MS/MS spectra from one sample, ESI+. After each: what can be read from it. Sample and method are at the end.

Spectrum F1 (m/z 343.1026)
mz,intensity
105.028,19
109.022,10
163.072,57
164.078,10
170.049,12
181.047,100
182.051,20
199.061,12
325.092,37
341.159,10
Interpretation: Tentative composition C15H19O9+. This scan alone may not settle the call. tR 2.9 min.

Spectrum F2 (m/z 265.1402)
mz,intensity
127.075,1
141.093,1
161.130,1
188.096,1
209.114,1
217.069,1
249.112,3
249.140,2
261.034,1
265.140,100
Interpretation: Tentative composition C15H21O4+. This scan alone may not settle the call. tR 2.9 min.

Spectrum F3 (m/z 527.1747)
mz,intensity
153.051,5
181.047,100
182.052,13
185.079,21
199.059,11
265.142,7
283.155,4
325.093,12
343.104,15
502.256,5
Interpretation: Likely formula C24H30O13 ([M+H]+, ion C24H31O13+). This scan alone may not settle the call. tR 2.9 min.
Assigned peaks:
  181.047 C9H9O4+
  185.079 C9H13O4+
  199.059 C9H11O5+
  265.142 C15H21O4+
Chance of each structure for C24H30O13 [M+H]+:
  COc1cc(C(=O)OCC2OC(Oc3cc(OC)c(OC)c(OC)c3)C(O)C(O)C2O)cc(OC)c1O (14%)
  not listed (86%)

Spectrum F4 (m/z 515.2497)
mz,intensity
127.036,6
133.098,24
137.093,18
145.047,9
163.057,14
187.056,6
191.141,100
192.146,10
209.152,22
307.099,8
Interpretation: Composition C25H39O11+; not identified further. This scan alone may not settle the call. tR 2.9 min.
Assigned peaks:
  127.036 C6H7O3+
  145.047 C6H9O4+
  191.141 C13H19O+
  209.152 C13H21O2+
  307.099 C12H19O9+

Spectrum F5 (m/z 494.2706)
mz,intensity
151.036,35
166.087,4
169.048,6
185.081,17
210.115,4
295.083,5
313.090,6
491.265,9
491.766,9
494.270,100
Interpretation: Tentative composition C26H40NO8+. This ion alone may not settle the call. tR 2.9 min.

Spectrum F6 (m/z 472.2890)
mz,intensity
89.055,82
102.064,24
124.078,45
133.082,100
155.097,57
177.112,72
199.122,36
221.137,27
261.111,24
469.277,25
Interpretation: Small ions: 102.064 C3H8N3O+. tR 2.9 min.

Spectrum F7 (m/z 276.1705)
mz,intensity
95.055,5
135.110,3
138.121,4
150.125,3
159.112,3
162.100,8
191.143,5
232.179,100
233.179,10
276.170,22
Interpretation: Composition C15H22N3O2+; not identified further. This scan alone may not settle the call. tR 2.9 min.
Assigned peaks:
  162.100 C9H12N3+
  191.143 C13H19O+
  232.179 C14H22N3+
  276.170 C15H22N3O2+ (precursor)
Chance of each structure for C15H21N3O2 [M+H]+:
  CCCCCc1cccn1C(Cc1cnc[nH]1)C(=O)O (in silico) (10%)
  not listed (90%)

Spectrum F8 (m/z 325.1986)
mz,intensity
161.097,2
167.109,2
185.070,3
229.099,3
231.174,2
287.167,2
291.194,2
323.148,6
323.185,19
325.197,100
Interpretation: Tentative composition C16H30NaO5+. This scan alone may not settle the call. tR 2.9 min.

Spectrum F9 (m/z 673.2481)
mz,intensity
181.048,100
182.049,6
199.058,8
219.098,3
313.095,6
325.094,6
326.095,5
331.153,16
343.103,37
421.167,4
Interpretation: Likely formula C34H40O14 ([M+H]+, ion C34H41O14+). tR 3.0 min.
Assigned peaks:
  181.048 C9H9O4+
  199.058 C9H11O5+
  313.095 C25H13+
  331.153 C19H23O5+
  343.103 C15H19O9+

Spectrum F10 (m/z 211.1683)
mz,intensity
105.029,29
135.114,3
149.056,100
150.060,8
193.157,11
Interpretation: Composition C13H23O2+; not identified further. This scan alone may not settle the call. Much of the strong signal is not assigned to this ion. tR 3.0 min.

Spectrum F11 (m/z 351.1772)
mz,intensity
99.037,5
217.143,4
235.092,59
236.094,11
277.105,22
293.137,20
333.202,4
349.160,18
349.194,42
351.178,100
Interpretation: Tentative composition C17H28NaO6+. This spectrum alone may not be enough to confirm it. tR 3.0 min.

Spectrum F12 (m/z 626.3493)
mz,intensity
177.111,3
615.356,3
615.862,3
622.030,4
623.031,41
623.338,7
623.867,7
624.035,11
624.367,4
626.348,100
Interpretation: Tentative composition C32H52NO11+. This scan alone may not settle the call. tR 3.0 min.

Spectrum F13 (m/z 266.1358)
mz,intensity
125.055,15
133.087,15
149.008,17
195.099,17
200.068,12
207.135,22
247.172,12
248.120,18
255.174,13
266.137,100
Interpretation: Tentative composition C12H21NNaO4+. This ion alone may not settle the call. tR 3.1 min.

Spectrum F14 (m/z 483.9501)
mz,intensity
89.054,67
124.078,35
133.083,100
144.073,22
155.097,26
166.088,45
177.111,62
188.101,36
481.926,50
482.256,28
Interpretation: No annotation. tR 3.1 min.

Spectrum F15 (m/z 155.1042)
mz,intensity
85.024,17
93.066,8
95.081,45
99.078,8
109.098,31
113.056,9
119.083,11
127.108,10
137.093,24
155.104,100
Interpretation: Mass differences fit H2O to 137.093, 2 H2O to 119.083, CH2O2 to 109.098, C2H4O2 to 95.081. Candidate ion formulas, none certain: C7H16NaO2+ 0.17. tR 3.1 min.

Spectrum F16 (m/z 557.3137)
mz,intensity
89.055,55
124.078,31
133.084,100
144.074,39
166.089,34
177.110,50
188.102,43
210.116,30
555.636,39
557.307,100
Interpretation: Small ions: 144.074 C5H10N3O2+. tR 3.1 min.

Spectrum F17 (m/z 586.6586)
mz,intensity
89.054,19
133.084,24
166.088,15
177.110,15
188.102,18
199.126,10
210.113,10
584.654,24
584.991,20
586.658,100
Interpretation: Unknown. tR 3.2 min.

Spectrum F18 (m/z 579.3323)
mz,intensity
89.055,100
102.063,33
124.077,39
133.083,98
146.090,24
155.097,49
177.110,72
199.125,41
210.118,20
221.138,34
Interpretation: Small ions: 146.090 C5H12N3O2+. tR 3.2 min.

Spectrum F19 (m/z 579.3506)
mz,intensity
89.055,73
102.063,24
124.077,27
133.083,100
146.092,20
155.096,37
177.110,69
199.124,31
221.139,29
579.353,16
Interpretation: Tentative composition C32H51O9+. This ion alone may not settle the call. Much of the strong signal is not assigned to this ion. tR 3.2 min.

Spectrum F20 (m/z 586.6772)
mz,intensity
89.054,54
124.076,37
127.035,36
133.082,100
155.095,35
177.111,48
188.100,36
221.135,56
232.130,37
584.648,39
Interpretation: Small ions: 124.076 C7H10NO+. tR 3.2 min.

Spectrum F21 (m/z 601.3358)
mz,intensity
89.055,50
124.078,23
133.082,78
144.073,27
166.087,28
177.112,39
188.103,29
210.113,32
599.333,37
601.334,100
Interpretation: Tentative composition C32H50NaO9+. This ion alone may not settle the call. Much of the strong signal is not assigned to this ion. tR 3.2 min.

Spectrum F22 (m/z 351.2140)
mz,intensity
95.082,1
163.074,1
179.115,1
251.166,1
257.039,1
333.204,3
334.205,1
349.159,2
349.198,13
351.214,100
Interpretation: Tentative composition C18H32NaO5+. tR 3.2 min.

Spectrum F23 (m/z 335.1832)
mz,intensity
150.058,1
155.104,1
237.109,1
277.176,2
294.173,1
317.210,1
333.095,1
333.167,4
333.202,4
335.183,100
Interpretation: Tentative composition C17H28NaO5+. This ion alone may not settle the call. tR 3.2 min.

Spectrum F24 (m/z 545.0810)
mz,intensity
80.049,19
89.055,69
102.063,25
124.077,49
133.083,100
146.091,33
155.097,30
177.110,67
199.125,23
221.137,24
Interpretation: Small ions: 80.049 C5H6N+. tR 3.3 min.

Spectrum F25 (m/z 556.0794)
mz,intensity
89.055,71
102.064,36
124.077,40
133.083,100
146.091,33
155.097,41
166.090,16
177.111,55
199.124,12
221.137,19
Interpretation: Small ions: 102.064 C3H8N3O+. tR 3.3 min.

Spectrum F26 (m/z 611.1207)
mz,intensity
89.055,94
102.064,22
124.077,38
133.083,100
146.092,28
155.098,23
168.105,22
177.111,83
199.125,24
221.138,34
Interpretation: Small ions: 102.064 C3H8N3O+. tR 3.3 min.

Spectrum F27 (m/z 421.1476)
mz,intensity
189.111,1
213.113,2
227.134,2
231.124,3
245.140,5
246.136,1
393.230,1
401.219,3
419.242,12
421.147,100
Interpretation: Composition C19H26NaO9+; not identified further. This ion alone may not settle the call. tR 3.3 min.

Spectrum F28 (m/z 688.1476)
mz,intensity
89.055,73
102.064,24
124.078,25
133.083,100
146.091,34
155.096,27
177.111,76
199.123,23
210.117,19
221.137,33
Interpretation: Small ions: 102.064 C3H8N3O+. tR 3.3 min.

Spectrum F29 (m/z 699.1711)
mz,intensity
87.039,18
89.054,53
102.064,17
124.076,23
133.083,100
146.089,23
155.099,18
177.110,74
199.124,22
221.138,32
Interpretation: Small ions: 124.076 C7H10NO+, 102.064 C3H8N3O+. tR 3.3 min.

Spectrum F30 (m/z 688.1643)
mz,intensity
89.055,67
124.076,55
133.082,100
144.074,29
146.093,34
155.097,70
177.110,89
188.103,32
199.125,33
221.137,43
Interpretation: Small ions: 144.074 C5H10N3O2+. tR 3.4 min.

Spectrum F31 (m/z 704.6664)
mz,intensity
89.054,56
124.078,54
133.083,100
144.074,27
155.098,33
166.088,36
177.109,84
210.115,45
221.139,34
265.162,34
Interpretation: Small ions: 144.074 C5H10N3O2+. tR 3.4 min.

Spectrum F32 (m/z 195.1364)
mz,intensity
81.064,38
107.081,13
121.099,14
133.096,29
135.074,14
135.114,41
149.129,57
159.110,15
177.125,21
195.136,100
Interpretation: Composition C12H19O2+; not identified further. tR 3.4 min.

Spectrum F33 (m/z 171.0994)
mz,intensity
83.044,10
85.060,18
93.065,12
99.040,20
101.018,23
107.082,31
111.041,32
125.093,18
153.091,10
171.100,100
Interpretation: Mass differences fit CH2O2 to 125.093, CH2O2 + H2O to 107.082. Candidate ion formulas, none certain: C7H16NaO3+ 0.11. tR 3.4 min.

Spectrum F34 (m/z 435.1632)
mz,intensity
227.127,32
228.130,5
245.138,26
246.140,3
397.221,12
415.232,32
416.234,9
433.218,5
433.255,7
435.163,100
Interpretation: Tentative composition C20H28NaO9+. This scan alone may not settle the call. tR 3.5 min.

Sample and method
Species: Homo sapiens
Mass spectrometer: maXis
Material: skin
Clinical group: healthy
Study: DrugMetabolism
